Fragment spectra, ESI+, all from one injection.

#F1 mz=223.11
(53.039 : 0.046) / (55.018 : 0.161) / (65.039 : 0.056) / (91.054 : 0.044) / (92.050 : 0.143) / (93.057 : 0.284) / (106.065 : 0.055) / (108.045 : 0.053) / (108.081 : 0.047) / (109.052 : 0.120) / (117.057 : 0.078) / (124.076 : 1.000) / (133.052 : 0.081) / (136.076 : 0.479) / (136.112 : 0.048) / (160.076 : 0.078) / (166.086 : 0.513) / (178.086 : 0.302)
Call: Small ions: 65.039 C5H5+, 55.018 C3H3O+. Retention 12.8 min.

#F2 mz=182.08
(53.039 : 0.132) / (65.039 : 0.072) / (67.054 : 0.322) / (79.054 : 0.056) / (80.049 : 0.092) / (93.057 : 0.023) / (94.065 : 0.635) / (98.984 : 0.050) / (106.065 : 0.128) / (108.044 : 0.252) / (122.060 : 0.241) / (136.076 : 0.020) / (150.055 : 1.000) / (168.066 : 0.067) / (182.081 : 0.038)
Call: Small ions: 108.044 C6H6NO+, 94.065 C6H8N+, 67.054 C5H7+. Retention 12.6 min.

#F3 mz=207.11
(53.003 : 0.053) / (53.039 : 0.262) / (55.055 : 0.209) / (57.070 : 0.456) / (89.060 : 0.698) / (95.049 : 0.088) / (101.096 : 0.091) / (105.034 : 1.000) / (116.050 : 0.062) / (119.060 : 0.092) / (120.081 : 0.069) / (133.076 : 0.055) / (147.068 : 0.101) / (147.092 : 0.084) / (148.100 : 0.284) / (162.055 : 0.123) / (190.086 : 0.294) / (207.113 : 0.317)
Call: Small ions: 89.060 C4H9O2+, 57.070 C4H9+, 53.039 C4H5+. Retention 12.8 min.

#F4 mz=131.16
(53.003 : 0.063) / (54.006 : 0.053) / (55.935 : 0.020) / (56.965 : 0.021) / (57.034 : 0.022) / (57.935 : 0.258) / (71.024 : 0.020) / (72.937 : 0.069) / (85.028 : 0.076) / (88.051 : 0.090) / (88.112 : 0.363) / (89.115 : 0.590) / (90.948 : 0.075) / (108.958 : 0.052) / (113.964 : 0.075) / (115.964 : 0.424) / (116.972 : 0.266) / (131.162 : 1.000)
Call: No annotation. Retention 12.5 min.

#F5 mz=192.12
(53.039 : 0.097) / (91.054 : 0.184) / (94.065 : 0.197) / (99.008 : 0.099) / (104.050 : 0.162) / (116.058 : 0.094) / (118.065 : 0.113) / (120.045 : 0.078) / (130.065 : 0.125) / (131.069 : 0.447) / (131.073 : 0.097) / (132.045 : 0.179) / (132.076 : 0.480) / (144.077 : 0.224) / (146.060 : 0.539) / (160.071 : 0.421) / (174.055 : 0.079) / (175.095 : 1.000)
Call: Unknown. Retention 12.5 min.

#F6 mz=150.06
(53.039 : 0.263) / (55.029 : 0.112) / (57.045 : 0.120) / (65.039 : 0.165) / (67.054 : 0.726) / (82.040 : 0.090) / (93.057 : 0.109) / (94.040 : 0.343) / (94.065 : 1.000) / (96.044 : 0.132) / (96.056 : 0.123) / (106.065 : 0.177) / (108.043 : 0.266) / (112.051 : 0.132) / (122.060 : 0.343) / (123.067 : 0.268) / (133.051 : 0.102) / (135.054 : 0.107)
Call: Unknown. Retention 12.6 min.

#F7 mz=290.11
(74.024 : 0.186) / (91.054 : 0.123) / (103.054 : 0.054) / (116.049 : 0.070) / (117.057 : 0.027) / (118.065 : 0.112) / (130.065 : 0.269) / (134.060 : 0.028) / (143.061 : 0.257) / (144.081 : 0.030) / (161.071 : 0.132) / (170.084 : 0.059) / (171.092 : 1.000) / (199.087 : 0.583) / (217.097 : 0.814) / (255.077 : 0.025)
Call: Small ions: 130.065 C9H8N+, 91.054 C7H7+, 74.024 C2H4NO2+. Retention 12.7 min.

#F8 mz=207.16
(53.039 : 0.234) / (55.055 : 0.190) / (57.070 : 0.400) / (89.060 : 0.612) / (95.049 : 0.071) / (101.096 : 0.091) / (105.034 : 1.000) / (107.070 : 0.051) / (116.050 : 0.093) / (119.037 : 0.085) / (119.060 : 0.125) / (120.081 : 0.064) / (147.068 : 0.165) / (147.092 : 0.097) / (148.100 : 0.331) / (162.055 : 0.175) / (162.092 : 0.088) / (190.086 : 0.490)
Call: Small ions: 119.060 C7H7N2+, 89.060 C4H9O2+, 57.070 C4H9+. Retention 12.8 min.

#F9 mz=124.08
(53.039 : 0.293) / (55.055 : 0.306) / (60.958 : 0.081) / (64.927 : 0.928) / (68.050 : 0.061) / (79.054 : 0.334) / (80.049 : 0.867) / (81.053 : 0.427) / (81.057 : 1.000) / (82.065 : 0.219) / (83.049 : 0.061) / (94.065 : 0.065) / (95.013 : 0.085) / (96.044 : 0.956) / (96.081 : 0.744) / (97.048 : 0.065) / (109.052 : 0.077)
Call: Unassigned. Retention 12.5 min.

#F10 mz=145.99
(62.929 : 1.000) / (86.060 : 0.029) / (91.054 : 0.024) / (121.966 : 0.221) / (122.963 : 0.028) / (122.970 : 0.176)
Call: Reads as inorganic or metal-containing ion. Estimated probability 0.80. Retention 12.4 min.

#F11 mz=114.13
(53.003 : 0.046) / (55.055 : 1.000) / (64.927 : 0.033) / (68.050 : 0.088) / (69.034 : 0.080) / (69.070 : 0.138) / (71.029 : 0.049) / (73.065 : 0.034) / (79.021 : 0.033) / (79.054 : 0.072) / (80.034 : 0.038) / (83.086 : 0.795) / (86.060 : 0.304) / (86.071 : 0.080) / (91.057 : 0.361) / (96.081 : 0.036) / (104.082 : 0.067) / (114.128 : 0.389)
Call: Small ions: 55.055 C4H7+. Retention 12.7 min.

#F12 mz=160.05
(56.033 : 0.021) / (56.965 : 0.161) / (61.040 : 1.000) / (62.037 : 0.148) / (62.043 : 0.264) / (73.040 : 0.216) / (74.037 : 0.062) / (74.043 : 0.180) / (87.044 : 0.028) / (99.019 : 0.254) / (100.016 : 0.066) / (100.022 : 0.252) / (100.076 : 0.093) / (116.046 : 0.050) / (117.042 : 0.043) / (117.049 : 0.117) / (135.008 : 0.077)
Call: No confident match or formula. Retention 12.5 min.

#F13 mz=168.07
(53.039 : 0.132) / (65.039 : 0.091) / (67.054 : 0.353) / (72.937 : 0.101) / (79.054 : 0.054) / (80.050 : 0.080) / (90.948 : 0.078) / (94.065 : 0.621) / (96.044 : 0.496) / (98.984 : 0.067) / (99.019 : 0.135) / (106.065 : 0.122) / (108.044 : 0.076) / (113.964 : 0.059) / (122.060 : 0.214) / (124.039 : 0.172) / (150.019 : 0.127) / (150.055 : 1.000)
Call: Small ions: 106.065 C7H8N+, 94.065 C6H8N+. Retention 12.5 min.

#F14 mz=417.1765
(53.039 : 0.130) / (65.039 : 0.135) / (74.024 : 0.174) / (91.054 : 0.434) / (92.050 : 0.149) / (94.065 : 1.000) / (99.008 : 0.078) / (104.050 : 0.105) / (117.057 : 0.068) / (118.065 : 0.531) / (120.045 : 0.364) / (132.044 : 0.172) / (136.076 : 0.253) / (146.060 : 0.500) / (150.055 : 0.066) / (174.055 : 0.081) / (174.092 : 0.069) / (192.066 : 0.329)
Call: Small ions: 118.065 C8H8N+, 94.065 C6H8N+, 91.054 C7H7+. Retention 12.4 min.

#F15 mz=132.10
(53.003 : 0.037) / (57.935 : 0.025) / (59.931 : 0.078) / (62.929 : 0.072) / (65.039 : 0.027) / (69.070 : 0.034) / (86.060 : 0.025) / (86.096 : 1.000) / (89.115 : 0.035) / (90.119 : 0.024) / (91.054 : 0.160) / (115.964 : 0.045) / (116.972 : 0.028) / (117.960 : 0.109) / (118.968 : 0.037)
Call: Small ions: 86.096 C5H12N+. Retention 12.7 min.

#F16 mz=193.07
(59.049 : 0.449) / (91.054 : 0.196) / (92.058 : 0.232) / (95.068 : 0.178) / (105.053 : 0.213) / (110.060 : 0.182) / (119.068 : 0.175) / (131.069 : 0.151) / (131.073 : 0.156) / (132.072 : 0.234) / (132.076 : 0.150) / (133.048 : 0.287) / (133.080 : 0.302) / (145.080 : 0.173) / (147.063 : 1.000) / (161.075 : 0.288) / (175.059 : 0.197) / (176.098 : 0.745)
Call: Small ions: 110.060 C6H8NO+, 91.054 C7H7+, 59.049 C3H7O+. Retention 12.5 min.

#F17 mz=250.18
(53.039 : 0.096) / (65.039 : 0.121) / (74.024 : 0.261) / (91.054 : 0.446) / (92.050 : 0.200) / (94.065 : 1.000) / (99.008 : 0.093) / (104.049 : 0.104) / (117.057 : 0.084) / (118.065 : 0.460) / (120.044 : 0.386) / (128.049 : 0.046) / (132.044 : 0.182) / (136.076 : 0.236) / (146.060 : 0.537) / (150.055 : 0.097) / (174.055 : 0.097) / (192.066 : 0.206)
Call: Small ions: 118.065 C8H8N+, 94.065 C6H8N+, 91.054 C7H7+. Retention 12.4 min.

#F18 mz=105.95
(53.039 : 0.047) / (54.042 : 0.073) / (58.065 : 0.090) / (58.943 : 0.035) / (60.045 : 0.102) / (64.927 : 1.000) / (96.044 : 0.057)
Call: Unassigned. Retention 12.7 min.

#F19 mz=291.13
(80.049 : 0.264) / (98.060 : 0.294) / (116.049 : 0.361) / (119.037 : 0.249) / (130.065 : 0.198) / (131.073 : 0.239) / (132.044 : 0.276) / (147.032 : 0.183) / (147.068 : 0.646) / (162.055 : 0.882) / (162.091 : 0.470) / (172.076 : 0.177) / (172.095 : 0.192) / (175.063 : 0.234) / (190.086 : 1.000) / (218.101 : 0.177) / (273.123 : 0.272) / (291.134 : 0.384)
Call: Small ions: 98.060 C5H8NO+, 80.049 C5H6N+. Retention 12.6 min.

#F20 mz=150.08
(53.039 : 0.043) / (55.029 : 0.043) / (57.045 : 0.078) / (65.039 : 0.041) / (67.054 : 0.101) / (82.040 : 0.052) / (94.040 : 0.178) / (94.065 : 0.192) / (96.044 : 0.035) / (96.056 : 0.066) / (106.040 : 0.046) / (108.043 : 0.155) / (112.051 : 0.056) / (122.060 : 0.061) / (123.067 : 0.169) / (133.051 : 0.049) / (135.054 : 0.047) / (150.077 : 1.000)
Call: Small ions: 122.060 C7H8NO+, 94.065 C6H8N+, 57.045 C2H5N2+. Retention 12.6 min.

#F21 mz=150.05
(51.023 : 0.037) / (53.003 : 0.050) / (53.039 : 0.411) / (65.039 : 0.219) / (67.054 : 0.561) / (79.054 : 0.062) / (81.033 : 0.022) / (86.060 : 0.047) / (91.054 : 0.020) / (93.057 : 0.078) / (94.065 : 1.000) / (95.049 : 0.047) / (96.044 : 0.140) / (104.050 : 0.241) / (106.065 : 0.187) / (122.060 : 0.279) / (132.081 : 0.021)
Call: Small ions: 79.054 C6H7+. Retention 12.4 min.

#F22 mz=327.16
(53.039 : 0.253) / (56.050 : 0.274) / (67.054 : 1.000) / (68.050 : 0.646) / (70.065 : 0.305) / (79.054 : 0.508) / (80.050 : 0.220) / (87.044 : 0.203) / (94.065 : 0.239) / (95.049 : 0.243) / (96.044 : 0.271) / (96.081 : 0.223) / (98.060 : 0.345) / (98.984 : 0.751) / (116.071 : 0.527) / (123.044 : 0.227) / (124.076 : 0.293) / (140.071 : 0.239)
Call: Small ions: 116.071 C5H10NO2+, 68.050 C4H6N+, 67.054 C5H7+. Retention 12.5 min.

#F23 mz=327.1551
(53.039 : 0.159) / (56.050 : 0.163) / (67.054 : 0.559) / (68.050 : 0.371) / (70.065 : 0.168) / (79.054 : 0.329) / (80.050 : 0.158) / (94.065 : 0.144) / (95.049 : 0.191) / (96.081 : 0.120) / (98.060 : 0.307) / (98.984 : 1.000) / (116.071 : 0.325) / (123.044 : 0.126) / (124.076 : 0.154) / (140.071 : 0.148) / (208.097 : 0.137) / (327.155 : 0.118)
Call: Small ions: 79.054 C6H7+, 68.050 C4H6N+, 67.054 C5H7+. Retention 12.8 min.

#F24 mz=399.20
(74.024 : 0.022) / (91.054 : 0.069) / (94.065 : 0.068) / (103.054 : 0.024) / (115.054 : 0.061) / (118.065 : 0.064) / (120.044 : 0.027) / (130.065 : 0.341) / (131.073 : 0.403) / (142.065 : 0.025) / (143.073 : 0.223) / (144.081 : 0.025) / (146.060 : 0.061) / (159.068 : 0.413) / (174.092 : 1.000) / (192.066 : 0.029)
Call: Small ions: 130.065 C9H8N+, 94.065 C6H8N+, 91.054 C7H7+. Retention 12.4 min.

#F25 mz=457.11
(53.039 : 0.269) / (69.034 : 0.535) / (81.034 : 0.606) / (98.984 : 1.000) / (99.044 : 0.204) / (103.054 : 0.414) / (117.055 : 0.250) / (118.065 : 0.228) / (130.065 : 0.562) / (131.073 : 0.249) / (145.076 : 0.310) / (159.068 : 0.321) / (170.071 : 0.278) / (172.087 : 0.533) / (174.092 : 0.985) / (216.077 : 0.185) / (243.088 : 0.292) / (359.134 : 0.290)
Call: Small ions: 130.065 C9H8N+, 81.034 C5H5O+, 69.034 C4H5O+. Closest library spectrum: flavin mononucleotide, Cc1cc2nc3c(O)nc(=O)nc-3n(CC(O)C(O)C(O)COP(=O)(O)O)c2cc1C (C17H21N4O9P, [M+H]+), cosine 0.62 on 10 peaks; too weak to name it. Retention 12.5 min.

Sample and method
Mass spectrometer: Q Exactive
Sample: material: metabolite standard mixture 2 (amino acids, organic acids, sugars, lactones, carnitine, choline); run type: standard; method: MS/MS fragmentation, positive mode
Dataset: Glasgow Polyomics Metabolite Standards (mainly amino acid, sugar, nucleotide, and TCA cycle metabolism) measured with pHILIC and HILIC gradients
Tags: Metabolite Standards, Reference Compounds, Amino acids, Sugars, TCA cycle intermediates, pHILIC
